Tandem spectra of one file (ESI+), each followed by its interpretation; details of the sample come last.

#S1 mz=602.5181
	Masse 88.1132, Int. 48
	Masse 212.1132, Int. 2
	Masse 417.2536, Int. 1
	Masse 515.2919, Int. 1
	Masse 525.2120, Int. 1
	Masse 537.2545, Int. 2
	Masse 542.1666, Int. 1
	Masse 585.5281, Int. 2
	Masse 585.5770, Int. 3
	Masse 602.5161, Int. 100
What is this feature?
Best ion formula, uncertain: C38H68NO4+. This scan alone may not settle the call. (p = 0.62). It comes off at 8.7 min.
Annotated peaks: 88.1132: C5H14N+ | 602.5161: precursor

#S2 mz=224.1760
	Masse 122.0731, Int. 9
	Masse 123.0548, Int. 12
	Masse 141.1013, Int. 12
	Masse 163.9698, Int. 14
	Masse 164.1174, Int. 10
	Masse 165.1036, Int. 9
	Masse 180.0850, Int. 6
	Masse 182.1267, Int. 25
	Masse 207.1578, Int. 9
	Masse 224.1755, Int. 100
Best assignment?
Neutral losses: C3H9N to 165.1036. It comes off at 8.8 min.

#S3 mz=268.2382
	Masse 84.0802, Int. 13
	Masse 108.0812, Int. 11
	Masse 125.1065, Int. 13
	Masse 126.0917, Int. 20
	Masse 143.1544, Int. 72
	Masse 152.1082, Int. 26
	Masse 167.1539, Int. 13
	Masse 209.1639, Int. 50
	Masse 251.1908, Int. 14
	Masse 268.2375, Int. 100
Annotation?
Neutral losses: C3H9N to 209.1639. Low-mass fragments fit 167.1539 C10H19N2+, 143.1544 C8H19N2+, 126.0917 C7H12NO+, 108.0812 C7H10N+, 84.0802 C5H10N+. It comes off at 8.8 min.

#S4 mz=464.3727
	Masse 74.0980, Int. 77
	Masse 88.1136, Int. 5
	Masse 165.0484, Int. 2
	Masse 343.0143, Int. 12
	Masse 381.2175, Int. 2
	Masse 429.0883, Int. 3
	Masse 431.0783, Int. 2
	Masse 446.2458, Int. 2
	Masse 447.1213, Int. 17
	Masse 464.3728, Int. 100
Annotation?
Best ion formula, uncertain: C28H50NO4+. This scan alone may not settle the call. It comes off at 8.9 min.

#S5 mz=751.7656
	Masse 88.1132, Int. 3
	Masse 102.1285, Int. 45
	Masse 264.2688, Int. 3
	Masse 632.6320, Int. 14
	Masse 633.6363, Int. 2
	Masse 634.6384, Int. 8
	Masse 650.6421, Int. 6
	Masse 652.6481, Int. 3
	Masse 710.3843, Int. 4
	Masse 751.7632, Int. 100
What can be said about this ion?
Low-mass fragments fit 102.1285 C6H16N+. Formula candidates: C48H99N2O3+ 0.29. It comes off at 8.9 min.

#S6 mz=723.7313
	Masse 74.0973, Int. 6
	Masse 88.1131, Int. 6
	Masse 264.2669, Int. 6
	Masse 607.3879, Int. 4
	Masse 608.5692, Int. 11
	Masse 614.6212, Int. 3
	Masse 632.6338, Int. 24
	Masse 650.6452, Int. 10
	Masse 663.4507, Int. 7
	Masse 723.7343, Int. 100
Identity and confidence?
Low-mass fragments fit 88.1131 C5H14N+, 74.0973 C4H12N+. It comes off at 8.9 min.

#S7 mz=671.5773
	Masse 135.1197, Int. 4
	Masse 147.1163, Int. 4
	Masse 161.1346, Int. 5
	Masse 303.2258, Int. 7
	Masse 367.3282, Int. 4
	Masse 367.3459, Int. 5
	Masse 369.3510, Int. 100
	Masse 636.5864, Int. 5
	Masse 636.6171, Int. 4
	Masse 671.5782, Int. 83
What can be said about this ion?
Likely the lipid CE 20:5 (C47H74O2, [M+H]+). (p = 0.72). It comes off at 9.2 min.
Annotated peaks: 147.1163: C11H15+ | 369.3510: C27H45+ | 671.5782: precursor

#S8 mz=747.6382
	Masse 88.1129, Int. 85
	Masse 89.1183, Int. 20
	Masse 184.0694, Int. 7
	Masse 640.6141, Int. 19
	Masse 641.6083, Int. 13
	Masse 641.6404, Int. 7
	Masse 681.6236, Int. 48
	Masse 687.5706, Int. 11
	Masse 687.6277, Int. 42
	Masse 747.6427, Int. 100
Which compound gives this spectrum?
Low-mass fragments fit 88.1129 C5H14N+. It comes off at 9.2 min.

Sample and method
Source: Homo sapiens
Sample: treatment: rest; method: reversed-phase LC-MS, positive mode, QTOF; clinical group: healthy control; material: plasma
Data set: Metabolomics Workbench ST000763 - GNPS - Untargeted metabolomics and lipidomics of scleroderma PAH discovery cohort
